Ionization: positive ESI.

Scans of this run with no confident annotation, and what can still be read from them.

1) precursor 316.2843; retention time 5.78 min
316.2843	100	precursor
106.0855	79	C4H12NO2+
88.0745	23
255.2299	17
298.2713	8
299.2753	4
107.0880	4
256.2350	3
89.9516	2
99.0491	2
Ion C18H38NO3+, likely [M+H]+ of C18H37NO3; structure open. This scan alone may not settle the call.
Possible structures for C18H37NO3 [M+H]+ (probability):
- N,N-bis(2-hydroxyethyl)tetradecanamide, CCCCCCCCCCCCCC(=O)N(CCO)CCO: 0.38
- none of these: 0.62

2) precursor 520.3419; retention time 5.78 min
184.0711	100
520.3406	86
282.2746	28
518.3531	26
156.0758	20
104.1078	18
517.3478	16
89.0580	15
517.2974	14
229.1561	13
The ion is C26H51NO7P+. This scan alone may not settle the call.

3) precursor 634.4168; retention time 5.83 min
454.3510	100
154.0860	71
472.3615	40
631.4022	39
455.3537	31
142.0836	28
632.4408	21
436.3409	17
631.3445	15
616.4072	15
Losses from the precursor: H2O to 616.4072, C6H10O5 to 472.3615, C6H12O6 to 454.3510. Low-mass fragments fit 154.0860 C8H12NO2+.

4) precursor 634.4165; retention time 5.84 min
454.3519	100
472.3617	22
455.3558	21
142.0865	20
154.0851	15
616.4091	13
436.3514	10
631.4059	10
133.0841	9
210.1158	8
Losses from the precursor: C6H10O5 to 472.3617, C6H12O6 to 454.3519. Low-mass fragments fit 142.0865 C7H12NO2+.

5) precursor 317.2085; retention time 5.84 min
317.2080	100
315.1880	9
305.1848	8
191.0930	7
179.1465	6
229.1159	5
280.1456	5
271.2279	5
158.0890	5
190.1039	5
Tentative composition C18H30NaO3+. This scan alone may not settle the call.

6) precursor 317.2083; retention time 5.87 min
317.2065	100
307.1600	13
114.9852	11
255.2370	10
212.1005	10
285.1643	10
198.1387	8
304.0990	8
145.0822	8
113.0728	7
Tentative composition C18H30NaO3+. This scan alone may not settle the call.

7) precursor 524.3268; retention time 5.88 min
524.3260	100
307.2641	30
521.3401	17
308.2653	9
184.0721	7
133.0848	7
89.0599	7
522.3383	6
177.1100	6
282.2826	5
Low-mass fragments fit 89.0599 C4H9O2+.

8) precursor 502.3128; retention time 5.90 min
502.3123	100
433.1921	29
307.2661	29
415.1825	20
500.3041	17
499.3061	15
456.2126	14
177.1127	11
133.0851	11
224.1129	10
Tentative composition C27H45NNaO6+. This scan alone may not settle the call.

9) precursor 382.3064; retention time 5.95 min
144.0761	100	C5H10N3O2+
382.3044	54	precursor
127.0502	19	C5H7N2O2+
359.2265	10
341.2169	7
145.0795	4
239.2246	2
85.0984	2
Tentative composition C21H40N3O3+. This scan alone may not settle the call.

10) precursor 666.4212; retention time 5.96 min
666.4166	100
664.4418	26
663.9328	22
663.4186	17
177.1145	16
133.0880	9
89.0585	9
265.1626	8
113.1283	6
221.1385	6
Unassigned.

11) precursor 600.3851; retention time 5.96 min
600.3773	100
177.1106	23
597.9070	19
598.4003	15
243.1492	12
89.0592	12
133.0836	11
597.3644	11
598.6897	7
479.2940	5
Low-mass fragments fit 89.0592 C4H9O2+.

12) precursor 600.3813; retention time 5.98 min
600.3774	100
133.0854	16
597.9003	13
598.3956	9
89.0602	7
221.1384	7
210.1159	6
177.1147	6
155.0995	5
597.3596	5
Low-mass fragments fit 89.0602 C4H9O2+.

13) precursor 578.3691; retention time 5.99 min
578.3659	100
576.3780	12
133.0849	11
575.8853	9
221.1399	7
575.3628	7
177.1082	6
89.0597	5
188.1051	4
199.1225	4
Low-mass fragments fit 89.0597 C4H9O2+.

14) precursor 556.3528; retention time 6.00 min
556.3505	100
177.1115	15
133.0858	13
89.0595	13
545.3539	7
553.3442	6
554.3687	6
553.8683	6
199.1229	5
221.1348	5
Low-mass fragments fit 133.0858 C6H13O3+, 89.0595 C4H9O2+.

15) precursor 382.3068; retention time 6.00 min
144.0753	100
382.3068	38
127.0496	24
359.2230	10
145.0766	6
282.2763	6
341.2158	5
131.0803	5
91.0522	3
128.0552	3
Tentative composition C21H40N3O3+. This scan alone may not settle the call.
